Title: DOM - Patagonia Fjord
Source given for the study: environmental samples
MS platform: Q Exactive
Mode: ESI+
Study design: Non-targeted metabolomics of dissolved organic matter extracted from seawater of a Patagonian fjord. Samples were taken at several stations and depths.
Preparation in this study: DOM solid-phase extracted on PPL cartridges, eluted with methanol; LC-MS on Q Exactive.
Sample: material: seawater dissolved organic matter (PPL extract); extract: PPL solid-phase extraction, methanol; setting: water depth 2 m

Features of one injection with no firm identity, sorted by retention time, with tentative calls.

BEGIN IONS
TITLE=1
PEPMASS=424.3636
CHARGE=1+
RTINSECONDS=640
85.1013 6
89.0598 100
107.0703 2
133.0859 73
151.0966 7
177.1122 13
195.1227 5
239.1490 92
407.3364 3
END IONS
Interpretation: [M+NH4]+ of C22H46O6; probably Laureth-5, CCCCCCCCCCCCOCCOCCOCCOCCOCCO or a near isomer. Likely class: Organooxygen compounds. (p = 0.80).
Peak assignments: m/z 85.1013 C6H13+; m/z 151.0966 C6H15O4+; m/z 195.1227 C8H19O5+; m/z 239.1490 C10H23O6+
Structure candidates for C22H46O6 [M+NH4]+, most likely first: Laureth-5, CCCCCCCCCCCCOCCOCCOCCOCCOCCO (0.80); none of these (0.20)

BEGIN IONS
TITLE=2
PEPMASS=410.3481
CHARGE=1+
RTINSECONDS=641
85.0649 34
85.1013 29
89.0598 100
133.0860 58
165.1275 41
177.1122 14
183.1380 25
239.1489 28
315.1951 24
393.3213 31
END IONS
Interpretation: Ion C21H48NO6+, likely [M+NH4]+ of C21H44O6; structure open. Likely class: Organooxygen compounds. (p = 0.75).
Peak assignments: m/z 85.0649 C5H9O+; m/z 85.1013 C6H13+; m/z 165.1275 C11H17O+; m/z 183.1380 C11H19O2+; m/z 239.1489 C10H23O6+; m/z 393.3213 C21H45O6+ (NH3 lost)
Structure candidates for C21H44O6 [M+NH4]+, most likely first: 2-[2-[2-[2-(2-undecoxyethoxy)ethoxy]ethoxy]ethoxy]ethanol, CCCCCCCCCCCOCCOCCOCCOCCOCCO (0.38); none of these (0.62)

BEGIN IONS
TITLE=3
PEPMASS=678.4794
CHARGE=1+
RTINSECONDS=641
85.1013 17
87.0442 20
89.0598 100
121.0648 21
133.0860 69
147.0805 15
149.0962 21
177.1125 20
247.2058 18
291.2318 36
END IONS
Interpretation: [M+NH4]+ of C35H64O11; a weak lead is CCCCCCCCCc1ccc(OCCOCCOCCOCCOCCOCCOCCOCCOCCOCCO)cc1 or something close to it. (p = 0.52).
Peak assignments: m/z 85.1013 C6H13+; m/z 87.0442 C4H7O2+; m/z 89.0598 C4H9O2+; m/z 121.0648 C8H9O+; m/z 147.0805 C10H11O+; m/z 177.1125 C8H17O4+; m/z 247.2058 C17H27O+; m/z 291.2318 C19H31O2+
Structure candidates for C35H64O11 [M+NH4]+, most likely first: CCCCCCCCCc1ccc(OCCOCCOCCOCCOCCOCCOCCOCCOCCOCCO)cc1 (0.17); CCCCCCC(C)(C)c1ccc(OCCOCCOCCOCCOCCOCCOCCOCCOCCOCCO)cc1 (0.14); CC(C)CC(C)CC(C)c1ccc(OCCOCCOCCOCCOCCOCCOCCOCCOCCOCCO)cc1 (0.06); none of these (0.63)

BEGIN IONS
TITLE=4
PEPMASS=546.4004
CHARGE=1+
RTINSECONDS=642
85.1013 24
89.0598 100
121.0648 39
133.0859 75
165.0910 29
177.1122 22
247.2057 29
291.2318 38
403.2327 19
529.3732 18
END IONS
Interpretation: [M+NH4]+ of C29H52O8; a weak lead is CCCCCCCCCc1ccc(OCCOCCOCCOCCOCCOCCOCCO)cc1 or something close to it. Likely class: Benzene and substituted derivatives. (p = 0.52).
Peak assignments: m/z 85.1013 C6H13+; m/z 121.0648 C8H9O+; m/z 165.0910 C10H13O2+; m/z 247.2057 C17H27O+; m/z 291.2318 C19H31O2+; m/z 403.2327 C20H35O8+; m/z 529.3732 C29H53O8+ (NH3 lost)
Structure candidates for C29H52O8 [M+NH4]+, most likely first: CCCCCCCCCc1ccc(OCCOCCOCCOCCOCCOCCOCCO)cc1 (0.22); CCCCCCC(C)(C)c1ccc(OCCOCCOCCOCCOCCOCCOCCO)cc1 (0.18); none of these (0.60)

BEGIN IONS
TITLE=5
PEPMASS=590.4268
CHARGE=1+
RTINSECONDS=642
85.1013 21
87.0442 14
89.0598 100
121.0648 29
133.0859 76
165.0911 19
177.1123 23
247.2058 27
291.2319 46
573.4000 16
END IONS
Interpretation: [M+NH4]+ of C31H56O9; a weak lead is CCCCCCCCCc1ccc(OCCOCCOCCOCCOCCOCCOCCOCCO)cc1 or something close to it. Likely class: Phenol ethers. (p = 0.52).
Peak assignments: m/z 85.1013 C6H13+; m/z 87.0442 C4H7O2+; m/z 121.0648 C8H9O+; m/z 165.0911 C10H13O2+; m/z 247.2058 C17H27O+; m/z 291.2319 C19H31O2+; m/z 573.4000 C31H57O9+ (NH3 lost)
Structure candidates for C31H56O9 [M+NH4]+, most likely first: CCCCCCCCCc1ccc(OCCOCCOCCOCCOCCOCCOCCOCCO)cc1 (0.30); CCCCCCC(C)(C)c1ccc(OCCOCCOCCOCCOCCOCCOCCOCCO)cc1 (0.20); none of these (0.50)

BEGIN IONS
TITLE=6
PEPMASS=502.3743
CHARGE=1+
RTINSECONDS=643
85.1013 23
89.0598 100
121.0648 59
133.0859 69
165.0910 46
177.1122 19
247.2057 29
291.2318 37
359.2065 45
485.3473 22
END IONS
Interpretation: [M+NH4]+ of C27H48O7; a weak lead is CCCCCCCCCc1ccc(OCCOCCOCCOCCOCCOCCO)cc1 or something close to it. Likely class: Benzene and substituted derivatives. (p = 0.51).
Peak assignments: m/z 85.1013 C6H13+; m/z 121.0648 C8H9O+; m/z 165.0910 C10H13O2+; m/z 247.2057 C17H27O+; m/z 359.2065 C18H31O7+; m/z 485.3473 C27H49O7+ (NH3 lost)
Structure candidates for C27H48O7 [M+NH4]+, most likely first: CCCCCCC(C)(C)c1ccc(OCCOCCOCCOCCOCCOCCO)cc1 (0.21); CCCCCCCCCc1ccc(OCCOCCOCCOCCOCCOCCO)cc1 (0.14); none of these (0.65)

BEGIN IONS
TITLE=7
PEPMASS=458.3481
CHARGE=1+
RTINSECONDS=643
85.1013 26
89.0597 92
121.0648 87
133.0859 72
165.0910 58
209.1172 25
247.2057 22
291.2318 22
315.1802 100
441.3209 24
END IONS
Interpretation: [M+NH4]+ of C25H44O6; a weak lead is CCCCCCCCCc1ccc(OCCOCCOCCOCCOCCO)cc1 or something close to it. Likely class: Benzene and substituted derivatives. (p = 0.51).
Peak assignments: m/z 85.1013 C6H13+; m/z 121.0648 C8H9O+; m/z 165.0910 C10H13O2+; m/z 209.1172 C12H17O3+; m/z 247.2057 C17H27O+; m/z 315.1802 C16H27O6+; m/z 441.3209 C25H45O6+ (NH3 lost)
Structure candidates for C25H44O6 [M+NH4]+, most likely first: CCCCCCC(C)(C)c1ccc(OCCOCCOCCOCCOCCO)cc1 (0.28); CCCCCCCCCc1ccc(OCCOCCOCCOCCOCCO)cc1 (0.14); none of these (0.58)

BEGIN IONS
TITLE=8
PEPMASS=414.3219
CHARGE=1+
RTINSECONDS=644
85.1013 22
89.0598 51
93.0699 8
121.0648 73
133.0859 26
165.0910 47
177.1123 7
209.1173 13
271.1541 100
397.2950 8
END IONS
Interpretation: Ion C23H44NO5+, likely [M+NH4]+ of C23H40O5; structure open. (p = 1.00).
Peak assignments: m/z 85.1013 C6H13+; m/z 93.0699 C7H9+; m/z 121.0648 C8H9O+; m/z 165.0910 C10H13O2+; m/z 209.1173 C12H17O3+; m/z 271.1541 C14H23O5+; m/z 397.2950 C23H41O5+ (NH3 lost)
Structure candidates for C23H40O5 [M+NH4]+, most likely first: CCCCCCC(C)(C)c1ccc(OCCOCCOCCOCCO)cc1 (0.30); none of these (0.70)

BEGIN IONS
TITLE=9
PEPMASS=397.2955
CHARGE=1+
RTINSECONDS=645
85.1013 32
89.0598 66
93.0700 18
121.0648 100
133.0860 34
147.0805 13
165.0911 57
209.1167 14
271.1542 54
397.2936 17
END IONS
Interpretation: [M+H]+ of C23H40O5; a weak lead is nonoxynol 4, CCCCCCCCCc1ccc(OCCOCCOCCOCCO)cc1 or something close to it. (p = 0.51).
Peak assignments: m/z 85.1013 C6H13+; m/z 93.0700 C7H9+; m/z 121.0648 C8H9O+; m/z 147.0805 C10H11O+; m/z 165.0911 C10H13O2+; m/z 209.1167 C12H17O3+; m/z 271.1542 C14H23O5+; m/z 397.2936 C23H41O5+ (precursor)
Structure candidates for C23H40O5 [M+H]+, most likely first: CCCCCCC(C)(C)c1ccc(OCCOCCOCCOCCO)cc1 (0.25); nonoxynol 4, CCCCCCCCCc1ccc(OCCOCCOCCOCCO)cc1 (0.19); none of these (0.56)

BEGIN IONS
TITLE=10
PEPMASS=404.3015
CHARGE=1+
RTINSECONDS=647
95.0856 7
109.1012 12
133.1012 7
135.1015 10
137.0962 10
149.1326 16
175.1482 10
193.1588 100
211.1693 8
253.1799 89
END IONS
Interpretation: Small ions: 149.1326 C11H17+, 137.0962 C9H13O+, 135.1015 C6H15O3+, 109.1012 C8H13+, 95.0856 C7H11+. Ranked ion formulas (unconfirmed): C21H42NO6+ 0.40.

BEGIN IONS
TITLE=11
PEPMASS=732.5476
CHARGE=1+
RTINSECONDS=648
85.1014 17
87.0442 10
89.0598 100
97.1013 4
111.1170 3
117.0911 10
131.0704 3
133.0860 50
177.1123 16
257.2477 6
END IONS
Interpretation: [M+NH4]+ of C36H74O13; a weak lead is CCCCCCCCCCCCOCCOCCOCCOCCOCCOCCOCCOCCOCCOCCOCCOCCO or something close to it. Likely class: Organooxygen compounds. (p = 0.55).
Peak assignments: m/z 85.1014 C6H13+; m/z 87.0442 C4H7O2+; m/z 89.0598 C4H9O2+; m/z 117.0911 C6H13O2+; m/z 177.1123 C8H17O4+; m/z 257.2477 C16H33O2+
Structure candidates for C36H74O13 [M+NH4]+, most likely first: CCCCCCCCCCCCOCCOCCOCCOCCOCCOCCOCCOCCOCCOCCOCCOCCO (0.55); none of these (0.45)

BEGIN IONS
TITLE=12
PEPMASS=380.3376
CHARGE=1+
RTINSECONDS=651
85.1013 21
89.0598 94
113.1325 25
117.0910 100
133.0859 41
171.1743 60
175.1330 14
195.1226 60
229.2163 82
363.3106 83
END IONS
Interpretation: [M+NH4]+ of C20H42O5; probably 3,6,9,12-Tetraoxatetracosan-1-ol, CCCCCCCCCCCCOCCOCCOCCOCCO or a near isomer. Likely class: Organooxygen compounds. (p = 0.78).
Peak assignments: m/z 85.1013 C6H13+; m/z 113.1325 C8H17+; m/z 117.0910 C6H13O2+; m/z 171.1743 C11H23O+; m/z 175.1330 C9H19O3+; m/z 195.1226 C8H19O5+; m/z 363.3106 C20H43O5+ (NH3 lost)
Structure candidates for C20H42O5 [M+NH4]+, most likely first: 3,6,9,12-Tetraoxatetracosan-1-ol, CCCCCCCCCCCCOCCOCCOCCOCCO (0.42); CCCCCCCCOCC(C)OCC(C)OCC(C)OCC(C)O (0.05); none of these (0.53)

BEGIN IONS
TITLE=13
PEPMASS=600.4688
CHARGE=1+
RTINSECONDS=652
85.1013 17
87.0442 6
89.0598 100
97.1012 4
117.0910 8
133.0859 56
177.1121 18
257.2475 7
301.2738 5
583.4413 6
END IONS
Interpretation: [M+NH4]+ of C30H62O10; a weak lead is CCCCCCCCCCOCC(C)OCC(C)OCCOCCOCCOCCOCCOCCOCCO or something close to it. Likely class: Organooxygen compounds. (p = 0.50).
Peak assignments: m/z 85.1013 C6H13+; m/z 87.0442 C4H7O2+; m/z 89.0598 C4H9O2+; m/z 97.1012 C7H13+; m/z 117.0910 C6H13O2+; m/z 177.1121 C8H17O4+; m/z 257.2475 C16H33O2+; m/z 301.2738 C18H37O3+; m/z 583.4413 C30H63O10+ (NH3 lost)
Structure candidates for C30H62O10 [M+NH4]+, most likely first: CCCCCCCCCCOCC(C)OCC(C)OCCOCCOCCOCCOCCOCCOCCO (0.50); Polidocanol, CCCCCCCCCCCCOCCOCCOCCOCCOCCOCCOCCOCCOCCO (0.03); none of these (0.47)

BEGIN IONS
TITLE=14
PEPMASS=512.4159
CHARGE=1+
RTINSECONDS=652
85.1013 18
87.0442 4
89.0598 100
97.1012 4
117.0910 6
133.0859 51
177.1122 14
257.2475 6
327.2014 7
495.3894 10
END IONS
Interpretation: [M+NH4]+ of C26H54O8; probably Dodecylheptaglycol, CCCCCCCCCCCCOCCOCCOCCOCCOCCOCCOCCO or a near isomer. Likely class: Organooxygen compounds. (p = 0.70).
Peak assignments: m/z 85.1013 C6H13+; m/z 87.0442 C4H7O2+; m/z 89.0598 C4H9O2+; m/z 97.1012 C7H13+; m/z 117.0910 C6H13O2+; m/z 177.1122 C8H17O4+; m/z 257.2475 C16H33O2+; m/z 327.2014 C14H31O8+; m/z 495.3894 C26H55O8+ (NH3 lost)
Structure candidates for C26H54O8 [M+NH4]+, most likely first: Dodecylheptaglycol, CCCCCCCCCCCCOCCOCCOCCOCCOCCOCCOCCO (0.70); none of these (0.30)

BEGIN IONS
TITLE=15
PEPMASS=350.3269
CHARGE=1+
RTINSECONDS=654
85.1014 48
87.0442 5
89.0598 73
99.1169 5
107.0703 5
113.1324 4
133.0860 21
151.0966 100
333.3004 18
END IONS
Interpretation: [M+NH4]+ of C19H40O4; a weak lead is 2-[2-(2-tridecoxyethoxy)ethoxy]ethanol, CCCCCCCCCCCCCOCCOCCOCCO or something close to it. Likely class: Organooxygen compounds. (p = 0.57).
Peak assignments: m/z 85.1014 C6H13+; m/z 87.0442 C4H7O2+; m/z 99.1169 C7H15+; m/z 107.0703 C4H11O3+; m/z 151.0966 C6H15O4+; m/z 333.3004 C19H41O4+ (NH3 lost)
Structure candidates for C19H40O4 [M+NH4]+, most likely first: 2-[2-(2-tridecoxyethoxy)ethoxy]ethanol, CCCCCCCCCCCCCOCCOCCOCCO (0.57); none of these (0.43)

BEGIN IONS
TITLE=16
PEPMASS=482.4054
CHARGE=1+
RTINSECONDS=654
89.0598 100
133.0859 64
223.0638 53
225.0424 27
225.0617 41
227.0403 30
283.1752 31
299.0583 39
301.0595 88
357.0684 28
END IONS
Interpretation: Ion C25H56NO7+, likely [M+NH4]+ of C25H52O7; structure open.

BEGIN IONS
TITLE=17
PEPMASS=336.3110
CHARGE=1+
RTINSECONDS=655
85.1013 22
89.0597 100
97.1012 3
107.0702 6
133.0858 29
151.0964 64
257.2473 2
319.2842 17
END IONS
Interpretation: [M+NH4]+ of C18H38O4; probably Triethylene Glycol Monododecyl Ether, CCCCCCCCCCCCOCCOCCOCCO or a near isomer. Likely class: Organooxygen compounds. (p = 0.72).
Peak assignments: m/z 85.1013 C6H13+; m/z 107.0702 C4H11O3+; m/z 151.0964 C6H15O4+; m/z 319.2842 C18H39O4+ (NH3 lost)
Structure candidates for C18H38O4 [M+NH4]+, most likely first: Triethylene Glycol Monododecyl Ether, CCCCCCCCCCCCOCCOCCOCCO (0.72); 2-[2-[2-(10-methylundecoxy)ethoxy]ethoxy]ethanol, CC(C)CCCCCCCCCOCCOCCOCCO (0.06); 2-[2-[2-(3-methylundecoxy)ethoxy]ethoxy]ethanol, CCCCCCCCC(C)CCOCCOCCOCCO (0.05); 2-[2-[2-(9-methylundecoxy)ethoxy]ethoxy]ethanol, CCC(C)CCCCCCCCOCCOCCOCCO (0.04); 2-[2-[2-(5-methylundecoxy)ethoxy]ethoxy]ethanol, CCCCCCC(C)CCCCOCCOCCOCCO (0.03); none of these (0.10)

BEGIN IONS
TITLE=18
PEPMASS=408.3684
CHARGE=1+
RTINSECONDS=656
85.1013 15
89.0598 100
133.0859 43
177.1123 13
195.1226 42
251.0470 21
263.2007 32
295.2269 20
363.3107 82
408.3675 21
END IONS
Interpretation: [M+NH4]+ of C22H46O5; a weak lead is 2-[2-[2-(2-tetradecoxyethoxy)ethoxy]ethoxy]ethanol, CCCCCCCCCCCCCCOCCOCCOCCOCCO or something close to it. Likely class: Organooxygen compounds. (p = 0.63).
Peak assignments: m/z 85.1013 C6H13+; m/z 195.1226 C8H19O5+; m/z 363.3107 C20H43O5+ (C2H7N lost); m/z 408.3675 C22H50NO5+ (precursor)
Structure candidates for C22H46O5 [M+NH4]+, most likely first: 2-[2-[2-(2-tetradecoxyethoxy)ethoxy]ethoxy]ethanol, CCCCCCCCCCCCCCOCCOCCOCCOCCO (0.63); none of these (0.37)

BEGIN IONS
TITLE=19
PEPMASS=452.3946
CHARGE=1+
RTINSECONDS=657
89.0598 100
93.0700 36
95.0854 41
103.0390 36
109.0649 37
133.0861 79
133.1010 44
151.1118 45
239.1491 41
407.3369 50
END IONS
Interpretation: [M+NH4]+ of C24H50O6; a weak lead is CCCCCCCCCCCCCCOCCOCCOCCOCCOCCO or something close to it. Likely class: Organooxygen compounds. This scan alone may not settle the call. (p = 0.60).
Peak assignments: m/z 93.0700 C7H9+; m/z 95.0854 C7H11+; m/z 103.0390 C4H7O3+; m/z 109.0649 C7H9O+; m/z 151.1118 C10H15O+; m/z 239.1491 C10H23O6+; m/z 407.3369 C22H47O6+ (C2H7N lost)
Structure candidates for C24H50O6 [M+NH4]+, most likely first: CCCCCCCCCCCCCCOCCOCCOCCOCCOCCO (0.60); none of these (0.40)

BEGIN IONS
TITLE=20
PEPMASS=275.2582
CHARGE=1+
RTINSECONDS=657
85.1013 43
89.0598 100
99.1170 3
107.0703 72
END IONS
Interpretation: [M+H]+ of C16H34O3; probably 2-(2-dodecoxyethoxy)ethanol, CCCCCCCCCCCCOCCOCCO or a near isomer. Likely class: Organooxygen compounds. (p = 0.76).
Peak assignments: m/z 85.1013 C6H13+; m/z 107.0703 C4H11O3+
Structure candidates for C16H34O3 [M+H]+, most likely first: 2-(2-dodecoxyethoxy)ethanol, CCCCCCCCCCCCOCCOCCO (0.76); none of these (0.24)

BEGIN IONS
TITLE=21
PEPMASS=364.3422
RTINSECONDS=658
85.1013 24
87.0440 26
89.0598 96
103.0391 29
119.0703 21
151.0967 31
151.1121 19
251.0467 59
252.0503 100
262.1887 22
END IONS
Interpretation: Ion C20H46NO4+, likely [M+NH4]+ of C20H42O4; structure open. Likely class: Organooxygen compounds. This scan alone may not settle the call. (p = 0.86).
Peak assignments: m/z 85.1013 C6H13+; m/z 87.0440 C4H7O2+; m/z 103.0391 C4H7O3+; m/z 119.0703 C5H11O3+; m/z 151.0967 C6H15O4+; m/z 151.1121 C10H15O+
Structure candidates for C20H42O4 [M+NH4]+, most likely first: 2-[2-(2-tetradecoxyethoxy)ethoxy]ethanol, CCCCCCCCCCCCCCOCCOCCOCCO (0.42); none of these (0.58)

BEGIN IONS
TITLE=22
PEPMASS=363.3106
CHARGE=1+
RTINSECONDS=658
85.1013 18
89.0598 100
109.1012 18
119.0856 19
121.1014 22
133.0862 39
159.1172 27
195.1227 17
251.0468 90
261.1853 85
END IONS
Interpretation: [M+H]+ of C20H42O5; a weak lead is 3,6,9,12-Tetraoxatetracosan-1-ol, CCCCCCCCCCCCOCCOCCOCCOCCO or something close to it. Likely class: Organooxygen compounds. (p = 0.68).
Peak assignments: m/z 85.1013 C6H13+; m/z 109.1012 C8H13+; m/z 119.0856 C9H11+; m/z 159.1172 C12H15+; m/z 195.1227 C8H19O5+
Structure candidates for C20H42O5 [M+H]+, most likely first: 3,6,9,12-Tetraoxatetracosan-1-ol, CCCCCCCCCCCCOCCOCCOCCOCCO (0.27); none of these (0.73)

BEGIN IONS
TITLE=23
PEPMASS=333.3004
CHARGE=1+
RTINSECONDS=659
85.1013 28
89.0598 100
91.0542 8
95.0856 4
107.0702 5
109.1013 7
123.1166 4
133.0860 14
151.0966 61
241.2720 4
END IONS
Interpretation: [M+H]+ of C19H40O4; a weak lead is 2-[2-(2-tridecoxyethoxy)ethoxy]ethanol, CCCCCCCCCCCCCOCCOCCOCCO or something close to it. Likely class: Organooxygen compounds. (p = 0.60).
Peak assignments: m/z 85.1013 C6H13+; m/z 91.0542 C7H7+; m/z 95.0856 C7H11+; m/z 107.0702 C4H11O3+; m/z 109.1013 C8H13+; m/z 123.1166 C9H15+; m/z 151.0966 C6H15O4+
Structure candidates for C19H40O4 [M+H]+, most likely first: 2-[2-(2-tridecoxyethoxy)ethoxy]ethanol, CCCCCCCCCCCCCOCCOCCOCCO (0.60); 2-[2-[2-(11-methyldodecoxy)ethoxy]ethoxy]ethanol, CC(C)CCCCCCCCCCOCCOCCOCCO (0.04); none of these (0.36)

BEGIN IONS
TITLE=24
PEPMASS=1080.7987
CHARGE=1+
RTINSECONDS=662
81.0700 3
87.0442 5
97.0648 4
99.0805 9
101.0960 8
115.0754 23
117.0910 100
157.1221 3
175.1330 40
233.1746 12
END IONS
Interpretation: Tentatively CC(O)COC(C)COC(C)COC(C)COC(C)COC(C)COC(C)COC(C)COC(C)COC(C)COC(C)COC(C)COC(C)COC(C)COC(C)COC(C)COC(C)COC(C)CO (C54H110O19, [M+NH4]+). Likely class: Organooxygen compounds. (p = 0.63).
Peak assignments: m/z 87.0442 C4H7O2+; m/z 99.0805 C6H11O+; m/z 101.0960 C6H13O+; m/z 115.0754 C6H11O2+; m/z 117.0910 C6H13O2+; m/z 175.1330 C9H19O3+; m/z 233.1746 C12H25O4+
Structure candidates for C54H110O19 [M+NH4]+, most likely first: CC(O)COC(C)COC(C)COC(C)COC(C)COC(C)COC(C)COC(C)COC(C)COC(C)COC(C)COC(C)COC(C)COC(C)COC(C)COC(C)COC(C)COC(C)CO (0.63); none of these (0.37)

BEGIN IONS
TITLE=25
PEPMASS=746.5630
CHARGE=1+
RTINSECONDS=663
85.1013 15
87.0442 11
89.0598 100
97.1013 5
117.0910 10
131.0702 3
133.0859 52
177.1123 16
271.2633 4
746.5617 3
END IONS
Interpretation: [M+NH4]+ of C37H76O13; a weak lead is CCCCCCCCCCCCCOCCOCCOCCOCCOCCOCCOCCOCCOCCOCCOCCOCCO or something close to it. (p = 0.50).
Peak assignments: m/z 85.1013 C6H13+; m/z 87.0442 C4H7O2+; m/z 89.0598 C4H9O2+; m/z 97.1013 C7H13+; m/z 117.0910 C6H13O2+; m/z 177.1123 C8H17O4+; m/z 271.2633 C17H35O2+; m/z 746.5617 C37H80NO13+ (precursor)
Structure candidates for C37H76O13 [M+NH4]+, most likely first: CCCCCCCCCCCCCOCCOCCOCCOCCOCCOCCOCCOCCOCCOCCOCCOCCO (0.37); CC(C)CCCCCCCCCCOCCOCCOCCOCCOCCOCCOCCOCCOCCOCCOCCOCCO (0.04); none of these (0.59)

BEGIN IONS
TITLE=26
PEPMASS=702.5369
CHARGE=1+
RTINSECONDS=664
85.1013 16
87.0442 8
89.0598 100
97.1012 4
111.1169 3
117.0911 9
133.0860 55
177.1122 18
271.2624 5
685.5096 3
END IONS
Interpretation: Ion C35H76NO12+, likely [M+NH4]+ of C35H72O12; structure open. Likely class: Organooxygen compounds. (p = 0.80).
Peak assignments: m/z 85.1013 C6H13+; m/z 87.0442 C4H7O2+; m/z 89.0598 C4H9O2+; m/z 117.0911 C6H13O2+; m/z 177.1122 C8H17O4+; m/z 271.2624 C17H35O2+
Structure candidates for C35H72O12 [M+NH4]+, most likely first: CCCCCCCCCCCCCOCCOCCOCCOCCOCCOCCOCCOCCOCCOCCOCCO (0.47); CC(C)CCCCCCCCCCOCCOCCOCCOCCOCCOCCOCCOCCOCCOCCOCCO (0.04); none of these (0.49)

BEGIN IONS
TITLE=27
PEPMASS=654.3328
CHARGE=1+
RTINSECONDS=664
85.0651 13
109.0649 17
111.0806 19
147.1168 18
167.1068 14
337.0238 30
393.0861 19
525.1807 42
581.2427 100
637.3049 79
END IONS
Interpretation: Tentatively CC(C)(C)c1ccc(OP2(=O)OCC3(CO2)COP(=O)(Oc2ccc(C(C)(C)C)cc2C(C)(C)C)OC3)c(C(C)(C)C)c1 (C33H50O8P2, [M+NH4]+). This scan alone may not settle the call. (p = 0.60).
Peak assignments: m/z 85.0651 C5H9O+; m/z 109.0649 C7H9O+; m/z 111.0806 C7H11O+; m/z 147.1168 C11H15+; m/z 167.1068 C10H15O2+; m/z 337.0238 C11H15O8P2+; m/z 393.0861 C15H23O8P2+; m/z 525.1807 C25H35O8P2+; m/z 581.2427 C29H43O8P2+ (C4H11N lost); m/z 637.3049 C33H51O8P2+ (NH3 lost)
Structure candidates for C33H50O8P2 [M+NH4]+, most likely first: CC(C)(C)c1ccc(OP2(=O)OCC3(CO2)COP(=O)(Oc2ccc(C(C)(C)C)cc2C(C)(C)C)OC3)c(C(C)(C)C)c1 (0.60); none of these (0.40)

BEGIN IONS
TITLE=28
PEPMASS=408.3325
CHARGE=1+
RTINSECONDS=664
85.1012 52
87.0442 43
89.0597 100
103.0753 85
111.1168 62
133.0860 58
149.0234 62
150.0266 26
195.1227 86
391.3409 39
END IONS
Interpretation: Ion C21H46NO6+, likely [M+NH4]+ of C21H42O6; structure open. (p = 0.70).
Peak assignments: m/z 85.1012 C6H13+; m/z 87.0442 C4H7O2+; m/z 103.0753 C5H11O2+; m/z 111.1168 C8H15+; m/z 195.1227 C8H19O5+

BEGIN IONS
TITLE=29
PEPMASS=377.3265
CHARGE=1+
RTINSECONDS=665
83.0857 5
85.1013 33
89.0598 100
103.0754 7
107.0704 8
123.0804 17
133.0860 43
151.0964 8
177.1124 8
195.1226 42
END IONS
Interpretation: [M+H]+ of C21H44O5; a weak lead is 2-[2-[2-(2-tridecoxyethoxy)ethoxy]ethoxy]ethanol, CCCCCCCCCCCCCOCCOCCOCCOCCO or something close to it. Likely class: Organooxygen compounds. (p = 0.60).
Peak assignments: m/z 83.0857 C6H11+; m/z 85.1013 C6H13+; m/z 103.0754 C5H11O2+; m/z 107.0704 C4H11O3+; m/z 151.0964 C6H15O4+; m/z 195.1226 C8H19O5+
Structure candidates for C21H44O5 [M+H]+, most likely first: 2-[2-[2-(2-tridecoxyethoxy)ethoxy]ethoxy]ethanol, CCCCCCCCCCCCCOCCOCCOCCOCCO (0.60); none of these (0.40)

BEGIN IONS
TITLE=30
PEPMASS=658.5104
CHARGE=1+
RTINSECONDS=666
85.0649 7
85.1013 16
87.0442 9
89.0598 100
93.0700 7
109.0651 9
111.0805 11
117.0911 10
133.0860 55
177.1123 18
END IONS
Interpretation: Ion formula probably C33H72NO11+. (p = 0.56).
Peak assignments: m/z 85.0649 C5H9O+; m/z 85.1013 C6H13+; m/z 87.0442 C4H7O2+; m/z 89.0598 C4H9O2+; m/z 93.0700 C7H9+; m/z 109.0651 C7H9O+; m/z 111.0805 C7H11O+; m/z 117.0911 C6H13O2+; m/z 177.1123 C8H17O4+
Structure candidates for C33H68O11 [M+NH4]+, most likely first: C13-Alcohol-10-ethoxylate, CCCCCCCCCCCCCOCCOCCOCCOCCOCCOCCOCCOCCOCCOCCO (0.25); CC(C)CCCCCCCCCCOCCOCCOCCOCCOCCOCCOCCOCCOCCOCCO (0.03); none of these (0.72)

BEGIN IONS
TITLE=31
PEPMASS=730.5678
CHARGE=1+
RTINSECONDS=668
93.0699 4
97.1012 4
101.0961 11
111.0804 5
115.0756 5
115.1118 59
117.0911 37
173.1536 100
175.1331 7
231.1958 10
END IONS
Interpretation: Ion C37H80NO12+, likely [M+NH4]+ of C37H76O12; structure open. Likely class: Organooxygen compounds. (p = 0.89).
Peak assignments: m/z 101.0961 C6H13O+; m/z 111.0804 C7H11O+; m/z 115.0756 C6H11O2+; m/z 115.1118 C7H15O+; m/z 117.0911 C6H13O2+; m/z 173.1536 C10H21O2+; m/z 175.1331 C9H19O3+; m/z 231.1958 C13H27O3+
Structure candidates for C37H76O12 [M+NH4]+, most likely first: CCCCOCC(C)OCC(C)OCC(C)OCC(C)OCC(C)OCC(C)OCC(C)OCC(C)OCC(C)OCC(C)OCC(C)O (0.38); CCCCOC(C)COC(C)COC(C)COC(C)COC(C)COC(C)COC(C)COC(C)COC(C)COC(C)COC(C)CO (0.13); CCCCOCCCOCCCOCCCOCCCOCCCOCCCOCCCOCCCOCCCOCCCOCCCO (0.03); none of these (0.46)

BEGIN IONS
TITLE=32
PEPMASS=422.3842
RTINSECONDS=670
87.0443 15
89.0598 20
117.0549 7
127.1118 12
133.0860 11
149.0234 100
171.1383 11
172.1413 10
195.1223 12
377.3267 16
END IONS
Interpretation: Ion formula probably C23H52NO5+.

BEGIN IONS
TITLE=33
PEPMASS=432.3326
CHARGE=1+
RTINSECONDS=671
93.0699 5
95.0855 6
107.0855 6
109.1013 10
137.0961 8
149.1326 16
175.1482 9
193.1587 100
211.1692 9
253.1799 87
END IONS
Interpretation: Ion formula probably C23H46NO6+. This spectrum alone may not be enough to confirm it. (p = 0.66).
Peak assignments: m/z 93.0699 C7H9+; m/z 95.0855 C7H11+; m/z 107.0855 C8H11+; m/z 109.1013 C8H13+; m/z 137.0961 C9H13O+; m/z 149.1326 C11H17+; m/z 175.1482 C13H19+; m/z 193.1587 C13H21O+; m/z 211.1692 C13H23O2+

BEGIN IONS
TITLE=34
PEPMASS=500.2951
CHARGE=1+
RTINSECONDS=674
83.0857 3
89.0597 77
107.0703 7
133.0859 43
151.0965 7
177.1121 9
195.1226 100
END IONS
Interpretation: Small ions: 151.0965 C6H15O4+, 107.0703 C4H11O3+, 89.0597 C4H9O2+. Often a marker: 89.0597 (polyethylene glycol unit); isomers are possible.
